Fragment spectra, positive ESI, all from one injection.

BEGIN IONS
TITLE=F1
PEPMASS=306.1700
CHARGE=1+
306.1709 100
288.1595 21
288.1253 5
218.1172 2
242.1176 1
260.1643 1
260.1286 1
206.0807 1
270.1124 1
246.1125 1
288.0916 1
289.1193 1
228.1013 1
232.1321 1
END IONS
Ion C17H24NO4+, likely [M+H]+ of C17H23NO4; structure open. Eluted at 204 s.
Assigned peaks: 306.1709 C17H24NO4+ precursor | 288.1595 C17H22NO3+ (loss of H2O) | 260.1643 C16H22NO2+ (loss of CH2O2) | 260.1286 C15H18NO3+ (loss of C2H6O) | 242.1176 C15H16NO2+ (loss of C2H8O2) | 218.1172 C13H16NO2+ (loss of C4H8O2) | 206.0807 C11H12NO3+

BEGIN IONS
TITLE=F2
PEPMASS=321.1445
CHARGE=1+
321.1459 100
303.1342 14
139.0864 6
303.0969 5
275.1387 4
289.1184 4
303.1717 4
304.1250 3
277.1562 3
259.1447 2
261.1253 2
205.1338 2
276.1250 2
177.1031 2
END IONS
Ion C16H21N2O5+, likely [M+H]+ of C16H20N2O5; structure open. Eluted at 193 s.
Assigned peaks: 321.1459 C16H21N2O5+ precursor | 303.1342 C16H19N2O4+ (loss of H2O) | 289.1184 C15H17N2O4+ (loss of CH4O) | 275.1387 C15H19N2O3+ (loss of CH2O2) | 259.1447 C15H19N2O2+ (loss of CH2O3) | 205.1338 C12H17N2O+ | 177.1031 C10H13N2O+ | 139.0864 C7H11N2O+

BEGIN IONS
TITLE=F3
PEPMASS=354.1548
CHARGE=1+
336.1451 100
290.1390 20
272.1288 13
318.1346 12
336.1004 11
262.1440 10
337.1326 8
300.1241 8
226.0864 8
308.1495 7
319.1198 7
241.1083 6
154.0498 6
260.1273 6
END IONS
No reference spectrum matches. Formula: undetermined. Precursor loses H2O to 336.1451, 2 H2O to 318.1346, CH2O2 + H2O to 290.1390. By mass alone: 154.0498 C7H8NO3+. Eluted at 192 s.

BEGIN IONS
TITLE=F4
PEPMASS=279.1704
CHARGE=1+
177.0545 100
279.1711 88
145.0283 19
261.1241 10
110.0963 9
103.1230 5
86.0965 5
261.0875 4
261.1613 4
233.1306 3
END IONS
Tentatively Feruloylcadaverine, COc1cc(C=CC(=O)NCCCCCN)ccc1O (C15H22N2O3, [M+H]+). Likely class: Cinnamic acids and derivatives. Eluted at 195 s.
Structure candidates for C15H22N2O3 [M+H]+, most likely first: Feruloylcadaverine, COc1cc(C=CC(=O)NCCCCCN)ccc1O 0.63 | none of these 0.37
Assigned peaks: 279.1711 C15H23N2O3+ precursor | 177.0545 C10H9O3+ | 145.0283 C9H5O2+ | 110.0963 C7H12N+ | 103.1230 C5H15N2+ | 86.0965 C5H12N+

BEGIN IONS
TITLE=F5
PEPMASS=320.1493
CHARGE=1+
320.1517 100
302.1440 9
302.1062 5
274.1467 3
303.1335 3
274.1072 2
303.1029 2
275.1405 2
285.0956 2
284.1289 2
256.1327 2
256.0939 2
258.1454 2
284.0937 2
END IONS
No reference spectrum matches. Formula: undetermined. Precursor loses 2 H2O to 284.1289, C2H6O to 274.1072, CH2O2 + H2O to 256.1327. Eluted at 194 s.

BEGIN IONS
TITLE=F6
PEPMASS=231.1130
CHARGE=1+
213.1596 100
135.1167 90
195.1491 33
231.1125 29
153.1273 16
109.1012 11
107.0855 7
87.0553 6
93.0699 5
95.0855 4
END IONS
Ion formula probably C13H15N2O2+. This ion alone may not settle the call. Some main peaks are unassigned, so the spectrum may be mixed. Eluted at 200 s.

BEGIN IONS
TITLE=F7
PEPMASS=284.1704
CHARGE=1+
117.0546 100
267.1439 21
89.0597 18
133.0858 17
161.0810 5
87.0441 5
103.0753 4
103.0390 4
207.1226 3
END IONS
Tentatively COC(=O)COCCOCCOCCOCCO (C11H22O7, [M+NH4]+). Likely class: Carboxylic acids and derivatives. Eluted at 203 s.
Structure candidates for C11H22O7 [M+NH4]+, most likely first: COC(=O)COCCOCCOCCOCCO 0.69 | none of these 0.31
Assigned peaks: 267.1439 C11H23O7+ (loss of NH3) | 133.0858 C6H13O3+ | 117.0546 C5H9O3+ | 103.0753 C5H11O2+ | 89.0597 C4H9O2+ | 87.0441 C4H7O2+

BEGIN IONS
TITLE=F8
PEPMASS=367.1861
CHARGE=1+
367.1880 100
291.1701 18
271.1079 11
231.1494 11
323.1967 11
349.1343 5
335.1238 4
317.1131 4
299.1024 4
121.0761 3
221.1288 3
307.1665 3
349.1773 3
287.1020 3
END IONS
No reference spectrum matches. Ranked ion formulas (unconfirmed): C18H27N2O6+, score 0.87. The first would be C18H26N2O6 as [M+H]+. If C18H27N2O6+: assigned ions: 323.1967 C17H27N2O4+, 291.1701 C16H23N2O3+, 287.1020 C15H15N2O4+, 271.1079 C15H15N2O3+, 231.1494 C14H19N2O+, 221.1288 C12H17N2O2+, 121.0761 C7H9N2+. Precursor loses CO2 to 323.1967, C6H10O4 to 221.1288. Eluted at 205 s.

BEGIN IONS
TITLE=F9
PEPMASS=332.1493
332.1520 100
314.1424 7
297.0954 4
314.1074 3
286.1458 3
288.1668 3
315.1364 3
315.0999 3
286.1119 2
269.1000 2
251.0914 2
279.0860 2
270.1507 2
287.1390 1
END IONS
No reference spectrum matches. Formula: undetermined. Eluted at 197 s.

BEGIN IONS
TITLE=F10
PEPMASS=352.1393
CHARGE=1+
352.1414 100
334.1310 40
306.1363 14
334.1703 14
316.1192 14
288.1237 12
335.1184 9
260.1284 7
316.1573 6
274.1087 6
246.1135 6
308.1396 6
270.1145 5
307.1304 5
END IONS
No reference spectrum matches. Formula: undetermined. Precursor loses CH2O2 + H2O to 288.1237. Eluted at 199 s.

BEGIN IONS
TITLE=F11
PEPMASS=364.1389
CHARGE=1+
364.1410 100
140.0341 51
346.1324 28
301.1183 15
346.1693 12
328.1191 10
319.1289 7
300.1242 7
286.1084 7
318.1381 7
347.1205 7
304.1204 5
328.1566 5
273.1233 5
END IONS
Ion formula probably C18H22NO7+. Eluted at 194 s.

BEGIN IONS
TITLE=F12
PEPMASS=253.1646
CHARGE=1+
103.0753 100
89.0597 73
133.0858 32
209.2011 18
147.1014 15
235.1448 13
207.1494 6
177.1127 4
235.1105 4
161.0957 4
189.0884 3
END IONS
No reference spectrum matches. Ranked ion formulas (unconfirmed): C11H25O6+, score 0.71. The first would be C11H24O6 as [M+H]+. If C11H25O6+: fragments: 177.1127 C8H17O4+, 147.1014 C7H15O3+, 133.0858 C6H13O3+, 103.0753 C5H11O2+, 89.0597 C4H9O2+. Eluted at 198 s.

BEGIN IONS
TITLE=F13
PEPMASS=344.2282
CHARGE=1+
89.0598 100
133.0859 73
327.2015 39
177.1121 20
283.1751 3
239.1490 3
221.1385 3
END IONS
Likely heptaethylene glycol, OCCOCCOCCOCCOCCOCCOCCO (C14H30O8, [M+NH4]+). Likely class: Organooxygen compounds. Eluted at 200 s.
Structure candidates for C14H30O8 [M+NH4]+, most likely first: heptaethylene glycol, OCCOCCOCCOCCOCCOCCOCCO 0.80 | none of these 0.20
Assigned peaks: 327.2015 C14H31O8+ (loss of NH3) | 177.1121 C8H17O4+ | 133.0859 C6H13O3+ | 89.0598 C4H9O2+

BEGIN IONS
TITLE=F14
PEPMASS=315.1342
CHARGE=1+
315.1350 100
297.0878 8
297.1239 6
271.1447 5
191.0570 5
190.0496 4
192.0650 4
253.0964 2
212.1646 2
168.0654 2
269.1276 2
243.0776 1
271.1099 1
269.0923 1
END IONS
Ion formula probably C17H19N2O4+. This ion alone may not settle the call. Eluted at 193 s.
Assigned peaks: 315.1350 C17H19N2O4+ precursor | 297.1239 C17H17N2O3+ (loss of H2O) | 271.1447 C16H19N2O2+ (loss of CO2) | 269.1276 C16H17N2O2+ (loss of CH2O2) | 269.0923 C15H13N2O3+ (loss of C2H6O) | 253.0964 C15H13N2O2+ (loss of C2H6O2) | 192.0650 C10H10NO3+ | 191.0570 C10H9NO3+• | 190.0496 C10H8NO3+ | 168.0654 C8H10NO3+

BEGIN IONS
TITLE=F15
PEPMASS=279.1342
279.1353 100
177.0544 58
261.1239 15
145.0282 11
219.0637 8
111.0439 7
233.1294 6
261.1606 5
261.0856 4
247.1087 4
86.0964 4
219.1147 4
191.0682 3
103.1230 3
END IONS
Ion C14H19N2O4+, likely [M+H]+ of C14H18N2O4; structure open. Eluted at 192 s.
Assigned peaks: 279.1353 C14H19N2O4+ precursor | 261.1239 C14H17N2O3+ (loss of H2O) | 177.0544 C10H9O3+ | 145.0282 C9H5O2+ | 111.0439 C6H7O2+ | 86.0964 C5H12N+

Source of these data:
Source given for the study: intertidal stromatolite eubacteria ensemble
Instrument: Q Exactive
This injection: material: pool water (dissolved organic matter); method: C18 reverse phase, positive ESI, Q Exactive; site: S1; setting: stromatolite barrage pool
Title: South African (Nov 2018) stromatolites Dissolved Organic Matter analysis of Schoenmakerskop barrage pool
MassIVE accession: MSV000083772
